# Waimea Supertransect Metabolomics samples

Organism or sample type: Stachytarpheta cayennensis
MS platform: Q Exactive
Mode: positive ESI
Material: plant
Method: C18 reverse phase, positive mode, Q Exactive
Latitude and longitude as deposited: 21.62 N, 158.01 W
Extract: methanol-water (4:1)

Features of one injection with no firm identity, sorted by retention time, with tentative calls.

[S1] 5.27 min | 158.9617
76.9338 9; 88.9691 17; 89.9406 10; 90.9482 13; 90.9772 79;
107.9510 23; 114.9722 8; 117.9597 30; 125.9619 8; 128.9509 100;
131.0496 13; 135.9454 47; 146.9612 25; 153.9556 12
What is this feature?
Reads as inorganic or metal-containing ion.

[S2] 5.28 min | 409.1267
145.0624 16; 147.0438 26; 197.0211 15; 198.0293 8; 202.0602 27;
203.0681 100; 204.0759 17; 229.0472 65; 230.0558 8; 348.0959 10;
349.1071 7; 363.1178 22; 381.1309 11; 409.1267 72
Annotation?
Likely formula C21H22O7 ([M+Na]+, ion C21H22NaO7+).
Fragment ions: m/z 409.1267 C21H22NaO7+ (precursor) | m/z 381.1309 C20H22NaO6+ (loss of CO) | m/z 349.1071 C21H17O5+ (loss of H5NaO2) | m/z 229.0472 C11H10NaO4+ | m/z 204.0759 C10H13NaO3+• | m/z 203.0681 C10H12NaO3+ | m/z 202.0602 C10H11NaO3+• | m/z 197.0211 C10H6NaO3+ | m/z 147.0438 C9H7O2+ | m/z 145.0624 C8H10NaO+

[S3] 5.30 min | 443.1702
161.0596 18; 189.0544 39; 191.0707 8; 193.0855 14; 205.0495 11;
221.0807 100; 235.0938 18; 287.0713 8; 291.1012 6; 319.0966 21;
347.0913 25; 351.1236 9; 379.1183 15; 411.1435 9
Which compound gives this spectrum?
Ion formula probably C24H27O8+.
Fragment ions: m/z 411.1435 C23H23O7+ (loss of CH4O) | m/z 379.1183 C22H19O6+ (loss of C2H8O2) | m/z 351.1236 C21H19O5+ (loss of C3H8O3) | m/z 347.0913 C21H15O5+ (loss of C3H12O3) | m/z 291.1012 C19H15O3+ | m/z 221.0807 C12H13O4+ | m/z 205.0495 C11H9O4+ | m/z 193.0855 C11H13O3+ | m/z 191.0707 C11H11O3+ | m/z 189.0544 C11H9O3+ | m/z 161.0596 C10H9O2+

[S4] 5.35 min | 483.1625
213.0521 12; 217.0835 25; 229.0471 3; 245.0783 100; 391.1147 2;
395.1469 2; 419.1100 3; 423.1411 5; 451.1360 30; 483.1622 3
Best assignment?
Ion formula probably C24H28NaO9+.
Possible structures for C24H28O9 [M+Na]+ (probability): COC(=O)C=CC1=CC2C(=O)C(OC)(OC)C1C(C(=O)OC)C2c1ccc(OC)c(OC)c1: 0.36 | not listed: 0.64
Fragment ions: m/z 483.1622 C24H28NaO9+ (precursor) | m/z 451.1360 C23H24NaO8+ (loss of CH4O) | m/z 423.1411 C22H24NaO7+ (loss of C2H4O2) | m/z 245.0783 C12H14NaO4+ | m/z 217.0835 C11H14NaO3+ | m/z 213.0521 C11H10NaO3+

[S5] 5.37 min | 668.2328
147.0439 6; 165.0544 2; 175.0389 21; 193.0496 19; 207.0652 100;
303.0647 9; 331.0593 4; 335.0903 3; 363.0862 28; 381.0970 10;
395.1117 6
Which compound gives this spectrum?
Ion formula probably C34H38NO13+.
Fragment ions: m/z 381.0970 C21H17O7+ | m/z 363.0862 C21H15O6+ | m/z 207.0652 C11H11O4+ | m/z 193.0496 C10H9O4+ | m/z 175.0389 C10H7O3+ | m/z 147.0439 C9H7O2+

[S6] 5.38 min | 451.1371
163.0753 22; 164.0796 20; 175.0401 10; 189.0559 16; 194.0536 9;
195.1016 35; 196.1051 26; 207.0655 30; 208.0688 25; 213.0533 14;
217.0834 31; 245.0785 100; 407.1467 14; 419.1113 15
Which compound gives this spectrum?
Likely formula C23H24O8 ([M+Na]+, ion C23H24NaO8+). A better scan would help confirm this.
Fragment ions: m/z 419.1113 C22H20NaO7+ (loss of CH4O) | m/z 407.1467 C22H24NaO6+ (loss of CO2) | m/z 245.0785 C12H14NaO4+ | m/z 217.0834 C11H14NaO3+ | m/z 213.0533 C11H10NaO3+ | m/z 207.0655 C11H11O4+ | m/z 195.1016 C11H15O3+ | m/z 189.0559 C11H9O3+ | m/z 175.0401 C10H7O3+ | m/z 163.0753 C10H11O2+

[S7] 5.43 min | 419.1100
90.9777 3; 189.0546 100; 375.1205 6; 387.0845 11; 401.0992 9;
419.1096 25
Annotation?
Likely formula C22H20O7 ([M+Na]+, ion C22H20NaO7+).
Fragment ions: m/z 419.1096 C22H20NaO7+ (precursor) | m/z 401.0992 C22H18NaO6+ (loss of H2O) | m/z 387.0845 C21H16NaO6+ (loss of CH4O) | m/z 375.1205 C21H20NaO5+ (loss of CO2) | m/z 189.0546 C11H9O3+

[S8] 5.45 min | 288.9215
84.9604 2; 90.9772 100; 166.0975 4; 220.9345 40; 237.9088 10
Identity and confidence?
Reads as inorganic or metal-containing ion.

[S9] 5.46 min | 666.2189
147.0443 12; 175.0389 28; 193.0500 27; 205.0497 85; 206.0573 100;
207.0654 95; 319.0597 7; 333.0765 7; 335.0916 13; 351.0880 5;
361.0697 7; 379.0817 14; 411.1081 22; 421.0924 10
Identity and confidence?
Ion formula probably C34H36NO13+. Another ion of the same compound would help confirm this.
Fragment ions: m/z 421.0924 C23H17O8+ | m/z 411.1081 C22H19O8+ | m/z 379.0817 C21H15O7+ | m/z 351.0880 C20H15O6+ | m/z 335.0916 C20H15O5+ | m/z 333.0765 C20H13O5+ | m/z 207.0654 C11H11O4+ | m/z 206.0573 C11H10O4+• | m/z 205.0497 C11H9O4+ | m/z 193.0500 C10H9O4+ | m/z 175.0389 C10H7O3+ | m/z 147.0443 C9H7O2+

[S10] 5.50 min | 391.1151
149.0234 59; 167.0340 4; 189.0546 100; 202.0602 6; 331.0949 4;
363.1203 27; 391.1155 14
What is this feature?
Ion formula probably C21H20NaO6+. A better scan would help confirm this.
Fragment ions: m/z 391.1155 C21H20NaO6+ (precursor) | m/z 363.1203 C20H20NaO5+ (loss of CO) | m/z 189.0546 C11H9O3+ | m/z 167.0340 C8H7O4+ | m/z 149.0234 C8H5O3+

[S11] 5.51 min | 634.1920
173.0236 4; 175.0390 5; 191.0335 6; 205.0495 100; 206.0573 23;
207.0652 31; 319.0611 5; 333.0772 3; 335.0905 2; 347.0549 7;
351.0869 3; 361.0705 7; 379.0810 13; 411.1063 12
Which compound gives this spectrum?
Ion formula probably C33H32NO12+.
Fragment ions: m/z 379.0810 C21H15O7+ | m/z 361.0705 C21H13O6+ | m/z 347.0549 C20H11O6+ | m/z 319.0611 C19H11O5+ | m/z 207.0652 C11H11O4+ | m/z 206.0573 C11H10O4+• | m/z 205.0495 C11H9O4+ | m/z 191.0335 C10H7O4+ | m/z 175.0390 C10H7O3+

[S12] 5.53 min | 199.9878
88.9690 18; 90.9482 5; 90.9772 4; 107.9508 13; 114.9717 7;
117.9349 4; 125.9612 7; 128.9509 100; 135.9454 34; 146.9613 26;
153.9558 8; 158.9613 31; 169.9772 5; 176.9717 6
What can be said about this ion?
Reads as inorganic or metal-containing ion.

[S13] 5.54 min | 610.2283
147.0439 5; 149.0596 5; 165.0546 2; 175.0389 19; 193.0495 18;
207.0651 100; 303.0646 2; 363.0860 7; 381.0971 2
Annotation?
Ion formula probably C32H36NO11+.
Fragment ions: m/z 363.0860 C21H15O6+ | m/z 207.0651 C11H11O4+ | m/z 193.0495 C10H9O4+ | m/z 175.0389 C10H7O3+ | m/z 149.0596 C9H9O2+ | m/z 147.0439 C9H7O2+

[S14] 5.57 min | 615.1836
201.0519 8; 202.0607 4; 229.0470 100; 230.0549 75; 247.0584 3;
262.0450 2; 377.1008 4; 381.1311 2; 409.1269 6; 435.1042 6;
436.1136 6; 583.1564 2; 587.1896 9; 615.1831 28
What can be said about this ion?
Ion formula probably C32H32NaO11+.
Fragment ions: m/z 615.1831 C32H32NaO11+ (precursor) | m/z 587.1896 C31H32NaO10+ (loss of CO) | m/z 409.1269 C21H22NaO7+ | m/z 230.0549 C11H11NaO4+• | m/z 229.0470 C11H10NaO4+ | m/z 201.0519 C10H10NaO3+

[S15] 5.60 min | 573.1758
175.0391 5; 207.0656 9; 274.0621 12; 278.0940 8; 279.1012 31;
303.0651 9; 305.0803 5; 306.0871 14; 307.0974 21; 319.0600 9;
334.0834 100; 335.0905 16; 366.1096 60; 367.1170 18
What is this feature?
Likely formula C32H28O10 ([M+H]+, ion C32H29O10+). Another ion of the same compound would help confirm this.
Fragment ions: m/z 366.1096 C21H18O6+• | m/z 334.0834 C20H14O5+• | m/z 319.0600 C19H11O5+ | m/z 307.0974 C19H15O4+ | m/z 303.0651 C19H11O4+ | m/z 279.1012 C18H15O3+ | m/z 274.0621 C18H10O3+• | m/z 207.0656 C11H11O4+ | m/z 175.0391 C10H7O3+
